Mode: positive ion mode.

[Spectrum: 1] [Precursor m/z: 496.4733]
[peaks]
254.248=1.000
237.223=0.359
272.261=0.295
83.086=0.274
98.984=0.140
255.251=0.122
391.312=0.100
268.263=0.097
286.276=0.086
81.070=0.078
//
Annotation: Likely formula C31H61NO3 ([M+H]+, ion C31H62NO3+). A better scan would help confirm this. Eluted at 9.1 min.
Assigned peaks: 81.070 = C6H9+ | 83.086 = C6H11+ | 237.223 = C16H29O+ | 254.248 = C16H32NO+ | 268.263 = C17H34NO+

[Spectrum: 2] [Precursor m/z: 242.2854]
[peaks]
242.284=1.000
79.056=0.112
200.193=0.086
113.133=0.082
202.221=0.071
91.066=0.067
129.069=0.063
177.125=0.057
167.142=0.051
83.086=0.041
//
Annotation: Best ion formula, uncertain: C16H36N+. A better scan would help confirm this. Eluted at 9.1 min.

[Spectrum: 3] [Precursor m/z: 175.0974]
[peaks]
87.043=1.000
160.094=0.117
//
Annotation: Likely formula C8H14O4 ([M+H]+, ion C8H15O4+). Eluted at 9.1 min.
Assigned peaks: 87.043 = C4H7O2+ (C4H8O2 lost)

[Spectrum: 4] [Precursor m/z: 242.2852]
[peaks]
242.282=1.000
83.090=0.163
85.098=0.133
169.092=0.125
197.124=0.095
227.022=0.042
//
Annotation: Ion formula C16H36N+; adduct and structure open. A better scan would help confirm this. Eluted at 9.1 min.

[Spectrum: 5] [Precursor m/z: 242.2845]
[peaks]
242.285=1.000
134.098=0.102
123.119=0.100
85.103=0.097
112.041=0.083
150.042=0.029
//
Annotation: Ion formula C16H36N+; adduct and structure open. Eluted at 9.1 min.

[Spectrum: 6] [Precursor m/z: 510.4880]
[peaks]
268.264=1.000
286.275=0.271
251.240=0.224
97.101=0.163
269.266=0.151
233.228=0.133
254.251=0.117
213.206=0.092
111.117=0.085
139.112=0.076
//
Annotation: Best ion formula, uncertain: C32H64NO3+. A better scan would help confirm this. Eluted at 9.2 min.
Assigned peaks: 97.101 = C7H13+ | 111.117 = C8H15+ | 139.112 = C9H15O+ | 268.264 = C17H34NO+ | 286.275 = C17H36NO2+

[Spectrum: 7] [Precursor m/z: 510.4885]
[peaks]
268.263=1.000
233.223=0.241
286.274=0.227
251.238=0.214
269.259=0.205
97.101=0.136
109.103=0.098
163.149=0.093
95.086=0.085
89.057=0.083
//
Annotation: Best ion formula, uncertain: C32H64NO3+. Eluted at 9.2 min.
Ranked candidates for C32H63NO3 [M+H]+: 2-(pentadecanoylamino)ethyl pentadecanoate, CCCCCCCCCCCCCCC(=O)NCCOC(=O)CCCCCCCCCCCCCC: 13% | other: 87%
Assigned peaks: 95.086 = C7H11+ | 97.101 = C7H13+ | 163.149 = C12H19+ | 251.238 = C17H31O+ | 268.263 = C17H34NO+ | 286.274 = C17H36NO2+

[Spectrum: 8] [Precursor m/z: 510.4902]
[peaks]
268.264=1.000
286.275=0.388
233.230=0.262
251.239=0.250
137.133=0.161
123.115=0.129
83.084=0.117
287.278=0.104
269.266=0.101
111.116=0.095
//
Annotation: Likely formula C32H63NO3 ([M+H]+, ion C32H64NO3+). Eluted at 9.2 min.
Assigned peaks: 111.116 = C8H15+ | 137.133 = C10H17+ | 268.264 = C17H34NO+ | 286.275 = C17H36NO2+

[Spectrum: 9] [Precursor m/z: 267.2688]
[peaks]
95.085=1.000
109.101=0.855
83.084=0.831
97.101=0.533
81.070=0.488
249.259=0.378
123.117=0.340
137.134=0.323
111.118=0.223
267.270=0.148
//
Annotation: Best ion formula, uncertain: C18H35O+. A better scan would help confirm this. Eluted at 9.3 min.
Assigned peaks: 81.070 = C6H9+ (C12H26O lost) | 95.085 = C7H11+ (C11H24O lost) | 97.101 = C7H13+ (C11H22O lost) | 109.101 = C8H13+ (C10H22O lost) | 123.117 = C9H15+ (C9H20O lost) | 267.270 = C18H35O+ (precursor)

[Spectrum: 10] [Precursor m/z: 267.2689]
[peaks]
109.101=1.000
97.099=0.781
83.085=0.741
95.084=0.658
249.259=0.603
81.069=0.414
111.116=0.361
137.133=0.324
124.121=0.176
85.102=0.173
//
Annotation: Ion formula C18H35O+; adduct and structure open. A better scan would help confirm this. Eluted at 9.3 min.
Assigned peaks: 83.085 = C6H11+ (C12H24O lost) | 109.101 = C8H13+ (C10H22O lost) | 111.116 = C8H15+ (C10H20O lost) | 137.133 = C10H17+ (C8H18O lost) | 249.259 = C18H33+ (H2O lost)

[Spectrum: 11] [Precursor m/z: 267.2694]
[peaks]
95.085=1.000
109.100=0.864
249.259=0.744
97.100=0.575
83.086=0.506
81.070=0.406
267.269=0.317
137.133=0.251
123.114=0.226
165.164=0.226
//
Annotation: Best ion formula, uncertain: C18H35O+. A better scan would help confirm this. Eluted at 9.3 min.
Assigned peaks: 81.070 = C6H9+ (C12H26O lost) | 83.086 = C6H11+ (C12H24O lost) | 95.085 = C7H11+ (C11H24O lost) | 109.100 = C8H13+ (C10H22O lost) | 137.133 = C10H17+ (C8H18O lost) | 165.164 = C12H21+ (C6H14O lost) | 267.269 = C18H35O+ (precursor)

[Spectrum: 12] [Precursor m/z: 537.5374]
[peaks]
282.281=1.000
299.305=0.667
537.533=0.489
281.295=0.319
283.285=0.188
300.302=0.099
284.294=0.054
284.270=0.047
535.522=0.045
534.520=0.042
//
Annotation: Best ion formula, uncertain: C34H69N2O2+. Eluted at 9.3 min.

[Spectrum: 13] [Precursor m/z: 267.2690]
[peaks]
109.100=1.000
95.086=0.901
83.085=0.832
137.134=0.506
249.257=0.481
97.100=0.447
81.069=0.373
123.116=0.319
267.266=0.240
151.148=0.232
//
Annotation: Ion formula C18H35O+; adduct and structure open. Eluted at 9.3 min.
Assigned peaks: 81.069 = C6H9+ (C12H26O lost) | 83.085 = C6H11+ (C12H24O lost) | 95.086 = C7H11+ (C11H24O lost) | 97.100 = C7H13+ (C11H22O lost) | 123.116 = C9H15+ (C9H20O lost) | 151.148 = C11H19+ (C7H16O lost) | 249.257 = C18H33+ (H2O lost) | 267.266 = C18H35O+ (precursor)

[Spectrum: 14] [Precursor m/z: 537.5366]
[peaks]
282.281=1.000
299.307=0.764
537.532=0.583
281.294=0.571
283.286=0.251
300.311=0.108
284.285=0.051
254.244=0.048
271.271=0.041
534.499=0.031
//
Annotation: Ion formula C34H69N2O2+; adduct and structure open. A better scan would help confirm this. Eluted at 9.4 min.

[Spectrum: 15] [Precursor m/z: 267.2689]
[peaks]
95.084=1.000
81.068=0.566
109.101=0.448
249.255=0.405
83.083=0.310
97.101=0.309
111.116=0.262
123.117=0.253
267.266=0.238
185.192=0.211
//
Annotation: Ion formula C18H35O+; adduct and structure open. A better scan would help confirm this. Eluted at 9.4 min.

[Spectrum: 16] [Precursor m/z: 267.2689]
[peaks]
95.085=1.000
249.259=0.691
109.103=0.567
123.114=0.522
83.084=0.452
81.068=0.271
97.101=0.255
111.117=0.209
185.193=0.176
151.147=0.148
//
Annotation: Ion formula C18H35O+; adduct and structure open. A better scan would help confirm this. Eluted at 9.4 min.
Assigned peaks: 95.085 = C7H11+ (C11H24O lost) | 97.101 = C7H13+ (C11H22O lost) | 111.117 = C8H15+ (C10H20O lost) | 151.147 = C11H19+ (C7H16O lost) | 249.259 = C18H33+ (H2O lost)

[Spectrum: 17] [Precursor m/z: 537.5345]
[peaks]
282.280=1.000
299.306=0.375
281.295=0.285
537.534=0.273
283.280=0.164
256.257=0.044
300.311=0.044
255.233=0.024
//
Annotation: [M+H]+ of C34H68N2O2; a weak lead is N-[2-(hexadecanoylamino)ethyl]hexadecanamide, CCCCCCCCCCCCCCCC(=O)NCCNC(=O)CCCCCCCCCCCCCCC or something close to it. Class: Fatty Acyls. Eluted at 9.4 min.
Ranked candidates for C34H68N2O2 [M+H]+: N-[2-(hexadecanoylamino)ethyl]hexadecanamide, CCCCCCCCCCCCCCCC(=O)NCCNC(=O)CCCCCCCCCCCCCCC: 67% | other: 33%
Assigned peaks: 281.295 = C18H37N2+ | 282.280 = C18H36NO+ | 299.306 = C18H39N2O+ | 537.534 = C34H69N2O2+ (precursor)

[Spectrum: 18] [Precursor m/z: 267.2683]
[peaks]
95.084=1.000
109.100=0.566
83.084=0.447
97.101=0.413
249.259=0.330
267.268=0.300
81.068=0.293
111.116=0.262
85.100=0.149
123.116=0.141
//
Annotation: Ion formula C18H35O+; adduct and structure open. A better scan would help confirm this. Eluted at 9.4 min.

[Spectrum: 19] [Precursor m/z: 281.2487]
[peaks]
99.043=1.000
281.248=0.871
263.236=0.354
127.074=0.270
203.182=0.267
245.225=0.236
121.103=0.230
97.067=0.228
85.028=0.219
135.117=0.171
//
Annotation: Best ion formula, uncertain: C18H33O2+. Eluted at 9.4 min.

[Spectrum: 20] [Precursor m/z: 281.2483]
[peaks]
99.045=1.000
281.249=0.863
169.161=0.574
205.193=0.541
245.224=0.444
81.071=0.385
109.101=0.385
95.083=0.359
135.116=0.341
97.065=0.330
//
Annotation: Ion formula C18H33O2+; adduct and structure open. Eluted at 9.4 min.

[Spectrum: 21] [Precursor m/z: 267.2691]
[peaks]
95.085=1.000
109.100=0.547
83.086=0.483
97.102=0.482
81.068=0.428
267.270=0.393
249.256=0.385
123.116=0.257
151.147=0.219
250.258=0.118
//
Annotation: Ion formula C18H35O+; adduct and structure open. A better scan would help confirm this. Eluted at 9.4 min.
Assigned peaks: 83.086 = C6H11+ (C12H24O lost) | 95.085 = C7H11+ (C11H24O lost) | 97.102 = C7H13+ (C11H22O lost) | 109.100 = C8H13+ (C10H22O lost) | 123.116 = C9H15+ (C9H20O lost) | 151.147 = C11H19+ (C7H16O lost) | 267.270 = C18H35O+ (precursor)

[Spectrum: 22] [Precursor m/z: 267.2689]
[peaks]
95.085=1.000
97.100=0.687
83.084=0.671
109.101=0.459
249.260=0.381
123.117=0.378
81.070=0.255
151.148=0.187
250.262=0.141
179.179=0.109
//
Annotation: Ion formula C18H35O+; adduct and structure open. A better scan would help confirm this. Eluted at 9.4 min.
Assigned peaks: 81.070 = C6H9+ (C12H26O lost) | 95.085 = C7H11+ (C11H24O lost) | 109.101 = C8H13+ (C10H22O lost) | 123.117 = C9H15+ (C9H20O lost) | 151.148 = C11H19+ (C7H16O lost) | 179.179 = C13H23+ (C5H12O lost)

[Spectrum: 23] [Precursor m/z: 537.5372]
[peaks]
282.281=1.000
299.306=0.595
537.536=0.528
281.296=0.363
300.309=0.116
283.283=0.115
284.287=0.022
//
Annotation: [M+H]+ of C34H68N2O2; a weak lead is N-[2-(hexadecanoylamino)ethyl]hexadecanamide, CCCCCCCCCCCCCCCC(=O)NCCNC(=O)CCCCCCCCCCCCCCC or something close to it. Class: Fatty Acyls. Eluted at 9.5 min.
Ranked candidates for C34H68N2O2 [M+H]+: N-[2-(hexadecanoylamino)ethyl]hexadecanamide, CCCCCCCCCCCCCCCC(=O)NCCNC(=O)CCCCCCCCCCCCCCC: 68% | other: 32%
Assigned peaks: 281.296 = C18H37N2+ | 282.281 = C18H36NO+ | 299.306 = C18H39N2O+ | 537.536 = C34H69N2O2+ (precursor)

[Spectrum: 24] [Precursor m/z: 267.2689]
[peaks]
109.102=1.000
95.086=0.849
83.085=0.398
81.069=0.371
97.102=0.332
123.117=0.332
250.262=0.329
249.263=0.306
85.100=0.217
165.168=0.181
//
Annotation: Ion formula C18H35O+; adduct and structure open. A better scan would help confirm this. Eluted at 9.5 min.
Assigned peaks: 81.069 = C6H9+ (C12H26O lost) | 83.085 = C6H11+ (C12H24O lost) | 95.086 = C7H11+ (C11H24O lost) | 97.102 = C7H13+ (C11H22O lost) | 109.102 = C8H13+ (C10H22O lost) | 123.117 = C9H15+ (C9H20O lost)

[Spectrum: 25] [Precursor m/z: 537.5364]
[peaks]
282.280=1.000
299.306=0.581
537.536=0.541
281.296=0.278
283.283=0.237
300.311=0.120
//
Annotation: [M+H]+ of C34H68N2O2; a weak lead is N-[2-(hexadecanoylamino)ethyl]hexadecanamide, CCCCCCCCCCCCCCCC(=O)NCCNC(=O)CCCCCCCCCCCCCCC or something close to it. Eluted at 9.5 min.
Ranked candidates for C34H68N2O2 [M+H]+: N-[2-(hexadecanoylamino)ethyl]hexadecanamide, CCCCCCCCCCCCCCCC(=O)NCCNC(=O)CCCCCCCCCCCCCCC: 68% | other: 32%
Assigned peaks: 281.296 = C18H37N2+ | 282.280 = C18H36NO+ | 299.306 = C18H39N2O+ | 537.536 = C34H69N2O2+ (precursor)

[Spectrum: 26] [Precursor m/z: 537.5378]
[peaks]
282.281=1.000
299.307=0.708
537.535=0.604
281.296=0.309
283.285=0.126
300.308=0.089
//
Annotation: Ion formula C34H69N2O2+; adduct and structure open. A better scan would help confirm this. Eluted at 9.5 min.

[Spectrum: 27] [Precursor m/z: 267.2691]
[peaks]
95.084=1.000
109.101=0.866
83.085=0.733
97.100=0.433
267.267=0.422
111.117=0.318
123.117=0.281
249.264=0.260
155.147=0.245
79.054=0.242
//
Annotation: Ion formula C18H35O+; adduct and structure open. Eluted at 9.5 min.
Assigned peaks: 79.054 = C6H7+ (C12H28O lost) | 83.085 = C6H11+ (C12H24O lost) | 97.100 = C7H13+ (C11H22O lost) | 109.101 = C8H13+ (C10H22O lost) | 111.117 = C8H15+ (C10H20O lost) | 123.117 = C9H15+ (C9H20O lost) | 267.267 = C18H35O+ (precursor)

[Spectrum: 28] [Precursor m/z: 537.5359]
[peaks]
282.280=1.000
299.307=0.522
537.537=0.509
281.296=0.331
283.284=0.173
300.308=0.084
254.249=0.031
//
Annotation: [M+H]+ of C34H68N2O2; a weak lead is N-[2-(hexadecanoylamino)ethyl]hexadecanamide, CCCCCCCCCCCCCCCC(=O)NCCNC(=O)CCCCCCCCCCCCCCC or something close to it. Class: Fatty Acyls. Eluted at 9.5 min.
Ranked candidates for C34H68N2O2 [M+H]+: N-[2-(hexadecanoylamino)ethyl]hexadecanamide, CCCCCCCCCCCCCCCC(=O)NCCNC(=O)CCCCCCCCCCCCCCC: 68% | other: 32%
Assigned peaks: 281.296 = C18H37N2+ | 282.280 = C18H36NO+ | 299.307 = C18H39N2O+ | 537.537 = C34H69N2O2+ (precursor)

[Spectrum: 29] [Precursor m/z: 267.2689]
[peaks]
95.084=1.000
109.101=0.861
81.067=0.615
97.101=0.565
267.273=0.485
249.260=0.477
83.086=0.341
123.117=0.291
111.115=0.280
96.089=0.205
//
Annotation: Ion formula C18H35O+; adduct and structure open. A better scan would help confirm this. Eluted at 9.5 min.

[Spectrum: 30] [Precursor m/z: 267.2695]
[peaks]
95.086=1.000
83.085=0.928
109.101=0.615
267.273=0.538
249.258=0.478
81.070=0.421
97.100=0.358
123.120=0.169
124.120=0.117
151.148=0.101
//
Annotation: Mass differences fit H2O to 249.258. Tentative formulas, best first: C18H35O+ (63% of fragment height). Assuming C18H35O+: assigned ions: 249.258 C18H33+, 151.148 C11H19+, 109.101 C8H13+, 95.086 C7H11+, 83.085 C6H11+, 81.070 C6H9+. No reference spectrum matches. Eluted at 9.5 min.

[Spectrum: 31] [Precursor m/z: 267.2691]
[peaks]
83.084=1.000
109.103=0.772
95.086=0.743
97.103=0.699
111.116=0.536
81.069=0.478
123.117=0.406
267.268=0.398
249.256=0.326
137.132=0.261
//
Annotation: Ion formula C18H35O+; adduct and structure open. A better scan would help confirm this. Eluted at 9.5 min.

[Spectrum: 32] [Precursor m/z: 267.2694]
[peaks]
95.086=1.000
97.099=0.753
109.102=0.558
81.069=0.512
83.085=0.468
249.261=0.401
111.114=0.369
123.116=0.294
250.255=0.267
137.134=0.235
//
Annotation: Likely formula C18H34O ([M+H]+, ion C18H35O+). A better scan would help confirm this. Eluted at 9.5 min.
Assigned peaks: 81.069 = C6H9+ (C12H26O lost) | 83.085 = C6H11+ (C12H24O lost) | 95.086 = C7H11+ (C11H24O lost) | 109.102 = C8H13+ (C10H22O lost) | 123.116 = C9H15+ (C9H20O lost)

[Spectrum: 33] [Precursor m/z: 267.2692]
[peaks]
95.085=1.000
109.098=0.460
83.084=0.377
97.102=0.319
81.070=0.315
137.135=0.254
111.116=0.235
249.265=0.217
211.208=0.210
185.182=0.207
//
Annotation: Likely formula C18H34O ([M+H]+, ion C18H35O+). Some main peaks are unassigned, so the spectrum may be mixed. Eluted at 9.5 min.

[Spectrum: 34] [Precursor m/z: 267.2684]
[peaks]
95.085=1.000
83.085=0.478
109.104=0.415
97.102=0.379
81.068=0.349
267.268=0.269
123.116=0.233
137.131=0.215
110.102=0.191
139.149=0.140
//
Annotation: Ion formula C18H35O+; adduct and structure open. A better scan would help confirm this. Eluted at 9.6 min.
Assigned peaks: 83.085 = C6H11+ (C12H24O lost) | 95.085 = C7H11+ (C11H24O lost) | 97.102 = C7H13+ (C11H22O lost) | 123.116 = C9H15+ (C9H20O lost) | 139.149 = C10H19+ (C8H16O lost) | 267.268 = C18H35O+ (precursor)

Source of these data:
MS platform: maXis
Run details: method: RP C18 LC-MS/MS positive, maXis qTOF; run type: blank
Title: AMG 500 antibiotics 09222016
Keywords: Fecal, American Gut, antibiotic
Accession: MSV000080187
